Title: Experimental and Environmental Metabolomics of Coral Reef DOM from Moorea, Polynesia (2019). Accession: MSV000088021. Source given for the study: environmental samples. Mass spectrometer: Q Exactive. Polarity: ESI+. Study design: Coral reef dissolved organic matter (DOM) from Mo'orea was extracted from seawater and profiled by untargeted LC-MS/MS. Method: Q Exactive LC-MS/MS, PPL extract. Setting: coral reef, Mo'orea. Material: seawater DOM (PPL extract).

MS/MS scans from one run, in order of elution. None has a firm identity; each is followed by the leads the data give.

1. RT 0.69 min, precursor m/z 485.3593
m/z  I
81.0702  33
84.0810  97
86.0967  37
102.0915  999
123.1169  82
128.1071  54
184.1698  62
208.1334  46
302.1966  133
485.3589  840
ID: [M+H]+ of C26H48N2O6; a weak lead is CC1(C)CC(OC(=O)CCC(=O)OC2CC(C)(C)N(CCO)C(C)(C)C2)CC(C)(C)N1CCO or something close to it. Estimated probability 0.52.
Peak formulas, by exact mass: 84.0810: C5H10N+; 102.0915: C5H12NO+; 123.1169: C9H15+; 128.1071: C7H14NO+; 184.1698: C11H22NO+; 208.1334: C12H18NO2+; 302.1966: C15H28NO5+ (C11H21NO lost); 485.3589: precursor
Ranked candidates for C26H48N2O6 [M+H]+: CC1(C)CC(OC(=O)CCC(=O)OC2CC(C)(C)N(CCO)C(C)(C)C2)CC(C)(C)N1CCO, p=41%; CCON1C(C)(C)CC(OC(=O)CCC(=O)OC2CC(C)(C)N(OCC)C(C)(C)C2)CC1(C)C, p=4%; something else, p=55%

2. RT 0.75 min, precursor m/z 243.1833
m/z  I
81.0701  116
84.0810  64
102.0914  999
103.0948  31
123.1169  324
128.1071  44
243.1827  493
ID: Low-mass fragments fit 123.1169 C9H15+, 102.0914 C5H12NO+, 84.0810 C5H10N+, 81.0701 C6H9+.

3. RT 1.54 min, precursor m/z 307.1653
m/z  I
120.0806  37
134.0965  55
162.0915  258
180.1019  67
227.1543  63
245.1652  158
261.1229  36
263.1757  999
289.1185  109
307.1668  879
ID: Ion formula probably C16H23N2O4+. The call may need more than this one scan. Estimated probability 0.61.
Peak formulas, by exact mass: 134.0965: C9H12N+ (C7H11NO4 lost); 162.0915: C10H12NO+ (C6H11NO3 lost); 180.1019: C10H14NO2+ (C6H9NO2 lost); 227.1543: C15H19N2+ (CH4O4 lost); 245.1652: C15H21N2O+ (CH2O3 lost); 263.1757: C15H23N2O2+ (CO2 lost); 307.1668: precursor

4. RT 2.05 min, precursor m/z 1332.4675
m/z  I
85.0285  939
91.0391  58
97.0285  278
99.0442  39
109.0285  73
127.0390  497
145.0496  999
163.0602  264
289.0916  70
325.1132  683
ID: Low-mass fragments fit 163.0602 C6H11O5+, 145.0496 C6H9O4+, 127.0390 C6H7O3+, 109.0285 C6H5O2+, 97.0285 C5H5O2+, 91.0391 C3H7O3+, 85.0285 C4H5O2+. Possible markers: 163.0602 (hexose oxonium).

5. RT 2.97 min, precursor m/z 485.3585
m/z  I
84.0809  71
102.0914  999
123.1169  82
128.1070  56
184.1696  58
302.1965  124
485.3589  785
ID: Tentatively CC1(C)CC(OC(=O)CCC(=O)OC2CC(C)(C)N(CCO)C(C)(C)C2)CC(C)(C)N1CCO (C26H48N2O6, [M+H]+). Class: Piperidines. Estimated probability 0.58.
Peak formulas, by exact mass: 84.0809: C5H10N+; 102.0914: C5H12NO+; 123.1169: C9H15+; 128.1070: C7H14NO+; 184.1696: C11H22NO+; 302.1965: C15H28NO5+ (C11H21NO lost); 485.3589: precursor
Ranked candidates for C26H48N2O6 [M+H]+: CC1(C)CC(OC(=O)CCC(=O)OC2CC(C)(C)N(CCO)C(C)(C)C2)CC(C)(C)N1CCO, p=58%; CCON1C(C)(C)CC(OC(=O)CCC(=O)OC2CC(C)(C)N(OCC)C(C)(C)C2)CC1(C)C, p=4%; something else, p=38%

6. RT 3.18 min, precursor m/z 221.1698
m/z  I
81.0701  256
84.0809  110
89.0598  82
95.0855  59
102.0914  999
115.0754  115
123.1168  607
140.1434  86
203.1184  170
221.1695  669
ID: Low-mass fragments fit 102.0914 C5H12NO+.

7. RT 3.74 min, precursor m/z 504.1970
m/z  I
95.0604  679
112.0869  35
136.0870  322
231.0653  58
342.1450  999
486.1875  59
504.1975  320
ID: Formula candidates: C24H30N3O9+, score 0.38. Neutral losses: C6H10O5 to 342.1450. Low-mass fragments fit 136.0870 C7H10N3+, 95.0604 C5H7N2+.

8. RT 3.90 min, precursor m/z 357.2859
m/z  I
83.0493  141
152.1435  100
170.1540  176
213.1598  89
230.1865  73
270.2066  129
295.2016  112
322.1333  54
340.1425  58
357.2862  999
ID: Ion formula probably C18H37N4O3+. This scan alone may not settle the call. Estimated probability 0.89.
Peak formulas, by exact mass: 83.0493: C5H7O+; 152.1435: C10H18N+; 170.1540: C10H20NO+ (C8H17N3O2 lost); 213.1598: C11H21N2O2+ (C7H16N2O lost); 230.1865: C11H24N3O2+ (C7H13NO lost); 270.2066: C15H28NO3+ (C3H9N3 lost); 357.2862: precursor
Ranked candidates: O=C1CCCCCNC(=O)CCCCCNC(=O)CCCCCN1 as [M+NH4]+, p=18%; NCCCCCC(=O)NCCCCCC(=O)NCCCCCC(N)=O as [M+H]+ (in silico), p=4%; something else, p=78%

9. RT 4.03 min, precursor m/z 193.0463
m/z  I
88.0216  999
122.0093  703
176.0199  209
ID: Likely (3-amino-3-oxopropyl) N,N-dimethylcarbamodithioate, CN(C)C(=S)SCCC(N)=O (C6H12N2OS2, [M+H]+). Estimated probability 0.72.
Peak formulas, by exact mass: 88.0216: C3H6NS+ (C3H7NOS lost); 122.0093: C3H8NS2+ (C3H5NO lost); 176.0199: C6H10NOS2+ (NH3 lost)
Ranked candidates for C6H12N2OS2 [M+H]+: (3-amino-3-oxopropyl) N,N-dimethylcarbamodithioate, CN(C)C(=S)SCCC(N)=O, p=72%; something else, p=28%

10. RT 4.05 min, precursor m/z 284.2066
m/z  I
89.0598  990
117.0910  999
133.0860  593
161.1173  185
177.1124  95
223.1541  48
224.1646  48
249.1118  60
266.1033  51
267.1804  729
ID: [M+NH4]+ of C12H26O6; a weak lead is 3,6,9,12,15-Pentaoxaheptadecan-1-ol, CCOCCOCCOCCOCCOCCO or something close to it. Estimated probability 0.51.
Peak formulas, by exact mass: 89.0598: C4H9O2+ (C8H21NO4 lost); 117.0910: C6H13O2+ (C6H17NO4 lost); 133.0860: C6H13O3+ (C6H17NO3 lost); 223.1541: C10H23O5+ (C2H7NO lost); 267.1804: C12H27O6+ (NH3 lost)
Ranked candidates for C12H26O6 [M+NH4]+: 3,6,9,12,15-Pentaoxaheptadecan-1-ol, CCOCCOCCOCCOCCOCCO, p=34%; something else, p=66%

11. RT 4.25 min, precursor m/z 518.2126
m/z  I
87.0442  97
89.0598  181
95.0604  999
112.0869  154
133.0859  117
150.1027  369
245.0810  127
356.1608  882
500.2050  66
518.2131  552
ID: Ion formula probably C25H32N3O9+. Estimated probability 0.52.
Peak formulas, by exact mass: 87.0442: C4H7O2+; 89.0598: C4H9O2+; 95.0604: C5H7N2+; 112.0869: C5H10N3+; 133.0859: C6H13O3+; 150.1027: C8H12N3+; 245.0810: C14H13O4+; 356.1608: C19H22N3O4+ (C6H10O5 lost); 518.2131: precursor

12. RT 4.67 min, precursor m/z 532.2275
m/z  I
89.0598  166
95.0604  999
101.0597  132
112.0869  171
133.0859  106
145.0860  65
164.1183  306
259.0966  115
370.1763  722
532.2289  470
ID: Low-mass fragments fit 164.1183 C9H14N3+, 145.0860 C7H13O3+, 133.0859 C6H13O3+, 112.0869 C5H10N3+, 101.0597 C5H9O2+, 95.0604 C5H7N2+, 89.0598 C4H9O2+. Possible markers: 89.0598 (polyethylene glycol unit).

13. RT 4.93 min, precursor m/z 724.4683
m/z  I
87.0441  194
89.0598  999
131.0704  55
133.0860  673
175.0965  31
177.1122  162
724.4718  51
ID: Ion formula probably C32H70NO16+. Estimated probability 0.59.
Peak formulas, by exact mass: 87.0441: C4H7O2+; 89.0598: C4H9O2+; 131.0704: C6H11O3+; 133.0860: C6H13O3+; 177.1122: C8H17O4+; 724.4718: precursor
Ranked candidates for C32H66O16 [M+NH4]+: OCCOCCOCCOCCOCCOCCOCCOCCCCOCCOCCOCCOCCOCCOCCOCCO (in silico), p=11%; CCOCCOCCOCCOCCOCCOCCOCCOCCOCCOCCOCCOCCOCCOCCOCCO, p=4%; something else, p=85%

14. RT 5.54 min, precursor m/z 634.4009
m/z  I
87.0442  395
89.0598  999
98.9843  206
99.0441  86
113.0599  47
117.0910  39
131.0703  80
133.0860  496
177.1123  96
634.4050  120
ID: C28H60NO14+; most likely C28H56O14 as [M+NH4]+. No structure assigned. Estimated probability 0.90.
Peak formulas, by exact mass: 87.0442: C4H7O2+; 89.0598: C4H9O2+; 99.0441: C5H7O2+; 113.0599: C6H9O2+; 131.0703: C6H11O3+; 133.0860: C6H13O3+; 177.1123: C8H17O4+; 634.4050: precursor
Ranked candidates: CC(C)(C)OC(=O)COCCOCCOCCOCCOCCOCCOCCOCCOCCOCCOCCO as [M+NH4]+, p=10%; NCCOCCOCCOCCOCCOCCOCCOCCOCCOCCOCCOCCOCCOCCO as [M+H]+, p=5%; C=COCCOCCOCCOCCOCCOCCOCCOCCOCCOCCOCCOCCOCCO as [M+NH4]+ (in silico), p=5%; something else, p=80%

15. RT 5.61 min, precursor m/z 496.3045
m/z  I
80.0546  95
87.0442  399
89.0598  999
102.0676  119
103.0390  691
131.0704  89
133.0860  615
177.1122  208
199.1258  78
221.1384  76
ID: Formula candidates: C23H47NO8P+, score 0.12. Low-mass fragments fit 133.0860 C6H13O3+, 131.0704 C6H11O3+, 103.0390 C4H7O3+, 89.0598 C4H9O2+, 87.0442 C4H7O2+. Possible markers: 133.0860 (polyethylene glycol unit), 89.0598 (polyethylene glycol unit).

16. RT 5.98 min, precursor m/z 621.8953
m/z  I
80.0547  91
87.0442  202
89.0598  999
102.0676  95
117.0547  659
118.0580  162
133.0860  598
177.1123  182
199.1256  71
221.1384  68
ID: Low-mass fragments fit 133.0860 C6H13O3+, 117.0547 C5H9O3+, 89.0598 C4H9O2+, 87.0442 C4H7O2+. Possible markers: 133.0860 (polyethylene glycol unit), 89.0598 (polyethylene glycol unit).

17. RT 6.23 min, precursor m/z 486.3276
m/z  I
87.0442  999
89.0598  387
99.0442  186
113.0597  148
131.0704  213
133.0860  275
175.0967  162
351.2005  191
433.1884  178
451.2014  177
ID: C22H48NO10+; most likely C22H44O10 as [M+NH4]+. No structure assigned. This scan alone may not settle the call. Estimated probability 0.89.
Peak formulas, by exact mass: 87.0442: C4H7O2+; 89.0598: C4H9O2+; 99.0442: C5H7O2+; 113.0597: C6H9O2+; 131.0704: C6H11O3+; 133.0860: C6H13O3+; 175.0967: C8H15O4+

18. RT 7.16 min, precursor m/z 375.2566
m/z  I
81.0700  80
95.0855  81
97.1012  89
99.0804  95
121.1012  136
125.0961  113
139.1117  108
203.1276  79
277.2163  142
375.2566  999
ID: Formula candidates: C20H39O4S+, score 0.54. The first would be C20H38O4S as [M+H]+. Assuming C20H39O4S+: main product ions: 277.2163 C18H29O2+, 203.1276 C10H19O4+, 139.1117 C9H15O+, 125.0961 C8H13O+, 121.1012 C9H13+, 99.0804 C6H11O+, 97.1012 C7H13+, 95.0855 C7H11+, 81.0700 C6H9+.

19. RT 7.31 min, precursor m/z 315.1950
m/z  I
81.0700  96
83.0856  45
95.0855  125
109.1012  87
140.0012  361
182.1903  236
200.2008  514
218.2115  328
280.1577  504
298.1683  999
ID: Ion formula probably C12H31N2O5S+. This ion alone may not settle the call. Estimated probability 0.86.
Peak formulas, by exact mass: 81.0700: C6H9+; 83.0856: C6H11+; 95.0855: C7H11+; 109.1012: C8H13+; 140.0012: C2H6NO4S+ (C10H25NO lost); 218.2115: C12H28NO2+ (H3NO3S lost); 280.1577: C12H26NO4S+ (H2O + NH3 lost); 298.1683: C12H28NO5S+ (NH3 lost)

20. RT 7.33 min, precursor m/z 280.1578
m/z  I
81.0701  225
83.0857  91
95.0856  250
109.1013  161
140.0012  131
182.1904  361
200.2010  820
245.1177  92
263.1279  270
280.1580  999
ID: Ion formula probably C12H26NO4S+. Estimated probability 0.56.
Peak formulas, by exact mass: 81.0701: C6H9+ (C6H17NO4S lost); 83.0857: C6H11+ (C6H15NO4S lost); 95.0856: C7H11+ (C5H15NO4S lost); 109.1013: C8H13+ (C4H13NO4S lost); 140.0012: C2H6NO4S+ (C10H20 lost); 182.1904: C12H24N+ (H2O4S lost); 200.2010: C12H26NO+ (SO3 lost); 280.1580: precursor

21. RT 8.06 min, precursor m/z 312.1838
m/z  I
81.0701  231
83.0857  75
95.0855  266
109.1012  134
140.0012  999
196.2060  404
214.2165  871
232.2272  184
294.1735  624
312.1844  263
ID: Formula candidates: C13H30NO5S+, score 0.89. The first would be C13H29NO5S as [M+H]+. Assuming C13H30NO5S+: peaks explained: 294.1735 C13H28NO4S+, 232.2272 C13H30NO2+, 214.2165 C13H28NO+, 140.0012 C2H6NO4S+, 109.1012 C8H13+, 95.0855 C7H11+, 83.0857 C6H11+, 81.0701 C6H9+. Neutral losses: H2O to 294.1735, SO3 to 232.2272.

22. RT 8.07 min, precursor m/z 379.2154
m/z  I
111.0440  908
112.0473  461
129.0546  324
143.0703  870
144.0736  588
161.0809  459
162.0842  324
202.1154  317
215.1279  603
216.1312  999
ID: Ion formula probably C18H35O6S+. This scan alone may not settle the call. Estimated probability 0.66.
Peak formulas, by exact mass: 111.0440: C6H7O2+; 129.0546: C6H9O3+; 143.0703: C7H11O3+; 161.0809: C7H13O4+; 215.1279: C11H19O4+ (C7H16O2S lost)

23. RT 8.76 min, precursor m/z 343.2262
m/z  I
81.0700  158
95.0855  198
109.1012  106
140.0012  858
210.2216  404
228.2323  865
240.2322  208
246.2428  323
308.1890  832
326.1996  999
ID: Composition C22H31O3+; not identified further. This scan alone may not settle the call. Some main peaks are unassigned, so the spectrum may be mixed.

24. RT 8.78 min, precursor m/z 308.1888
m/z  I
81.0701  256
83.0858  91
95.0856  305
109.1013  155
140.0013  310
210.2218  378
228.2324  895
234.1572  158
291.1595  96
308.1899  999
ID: Ion formula probably C14H30NO4S+. Estimated probability 0.53.
Peak formulas, by exact mass: 81.0701: C6H9+; 83.0858: C6H11+; 95.0856: C7H11+; 109.1013: C8H13+ (C6H17NO4S lost); 140.0013: C2H6NO4S+ (C12H24 lost); 210.2218: C14H28N+ (H2O4S lost); 228.2324: C14H30NO+ (SO3 lost); 308.1899: precursor

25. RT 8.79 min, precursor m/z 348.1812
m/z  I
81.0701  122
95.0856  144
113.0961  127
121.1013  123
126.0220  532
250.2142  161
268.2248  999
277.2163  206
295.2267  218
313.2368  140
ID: Ion formula probably C19H26NO5+. This scan alone may not settle the call. Some main peaks are unassigned, so the spectrum may be mixed.

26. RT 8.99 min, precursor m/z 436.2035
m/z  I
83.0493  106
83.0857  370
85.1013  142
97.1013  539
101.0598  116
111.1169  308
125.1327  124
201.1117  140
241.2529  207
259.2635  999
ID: Low-mass fragments fit 125.1327 C9H17+, 111.1169 C8H15+, 101.0598 C5H9O2+, 97.1013 C7H13+, 85.1013 C6H13+, 83.0857 C6H11+, 83.0493 C5H7O+.

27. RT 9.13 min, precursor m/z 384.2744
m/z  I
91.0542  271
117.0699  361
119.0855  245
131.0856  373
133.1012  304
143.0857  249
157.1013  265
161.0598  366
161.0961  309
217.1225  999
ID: C21H38NO5+; most likely C21H34O5 as [M+NH4]+. No structure assigned. Estimated probability 0.86.
Peak formulas, by exact mass: 91.0542: C7H7+; 117.0699: C9H9+; 119.0855: C9H11+; 131.0856: C10H11+; 133.1012: C10H13+; 143.0857: C11H11+; 157.1013: C12H13+; 161.0598: C10H9O2+; 161.0961: C11H13O+

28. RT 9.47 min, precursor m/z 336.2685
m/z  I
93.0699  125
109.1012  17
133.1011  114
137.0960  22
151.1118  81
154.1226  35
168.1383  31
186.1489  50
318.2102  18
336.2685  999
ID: Ion formula probably C24H34N+. Estimated probability 0.80.
Peak formulas, by exact mass: 93.0699: C7H9+; 109.1012: C8H13+; 133.1011: C10H13+; 336.2685: precursor

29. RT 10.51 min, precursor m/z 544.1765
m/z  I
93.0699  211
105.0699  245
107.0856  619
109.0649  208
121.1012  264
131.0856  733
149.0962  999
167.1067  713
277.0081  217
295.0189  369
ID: Formula candidates: C18H36NNaO14P+, score 0.13. Low-mass fragments fit 149.0962 C10H13O+, 131.0856 C10H11+, 121.1012 C9H13+, 109.0649 C7H9O+, 107.0856 C8H11+, 105.0699 C8H9+, 93.0699 C7H9+.

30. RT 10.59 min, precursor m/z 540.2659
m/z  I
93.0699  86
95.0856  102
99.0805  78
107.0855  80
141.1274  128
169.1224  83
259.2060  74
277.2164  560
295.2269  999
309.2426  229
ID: Formula candidates: C23H42NO13+, score 0.60. The first would be C23H38O13 as [M+NH4]+. Assuming C23H42NO13+: main product ions: 309.2426 C19H33O3+, 295.2269 C18H31O3+, 277.2164 C18H29O2+, 259.2060 C18H27O+, 169.1224 C10H17O2+, 141.1274 C9H17O+, 107.0855 C8H11+, 99.0805 C6H11O+, 95.0856 C7H11+, 93.0699 C7H9+.

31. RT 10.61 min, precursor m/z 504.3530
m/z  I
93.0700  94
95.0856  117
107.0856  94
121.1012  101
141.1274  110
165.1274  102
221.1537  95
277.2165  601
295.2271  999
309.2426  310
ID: C26H50NO8+; most likely C26H46O8 as [M+NH4]+. No structure assigned. Estimated probability 0.85.
Peak formulas, by exact mass: 93.0700: C7H9+; 95.0856: C7H11+; 107.0856: C8H11+; 121.1012: C9H13+; 141.1274: C9H17O+; 165.1274: C11H17O+; 221.1537: C14H21O2+; 277.2165: C18H29O2+; 295.2271: C18H31O3+; 309.2426: C19H33O3+ (C7H17NO5 lost)

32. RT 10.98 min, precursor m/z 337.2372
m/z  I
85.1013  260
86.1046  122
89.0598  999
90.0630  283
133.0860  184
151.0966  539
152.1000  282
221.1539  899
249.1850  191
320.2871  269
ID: C20H33O4+; most likely C20H32O4 as [M+H]+. No structure assigned. Estimated probability 0.85.
Peak formulas, by exact mass: 85.1013: C6H13+; 151.0966: C6H15O4+ (C14H18 lost); 221.1539: C14H21O2+ (C6H12O2 lost); 249.1850: C16H25O2+ (C4H8O2 lost)

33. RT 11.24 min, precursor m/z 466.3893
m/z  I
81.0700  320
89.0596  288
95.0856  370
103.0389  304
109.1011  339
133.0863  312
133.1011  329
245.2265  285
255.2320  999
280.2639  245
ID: Ion formula probably C28H52NO4+. Estimated probability 0.57.
Peak formulas, by exact mass: 81.0700: C6H9+; 95.0856: C7H11+; 103.0389: C4H7O3+; 109.1011: C8H13+; 133.1011: C10H13+; 245.2265: C18H29+; 255.2320: C16H31O2+; 280.2639: C18H34NO+ (C10H18O3 lost)

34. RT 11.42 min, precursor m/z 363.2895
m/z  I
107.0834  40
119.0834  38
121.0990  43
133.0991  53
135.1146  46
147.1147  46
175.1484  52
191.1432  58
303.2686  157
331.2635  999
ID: Composition C23H39O3+; not identified further. This scan alone may not settle the call. Estimated probability 0.92.
Peak formulas, by exact mass: 175.1484: C13H19+ (C10H20O3 lost); 191.1432: C13H19O+ (C10H20O2 lost); 303.2686: C21H35O+ (C2H4O2 lost); 331.2635: C22H35O2+ (CH4O lost)
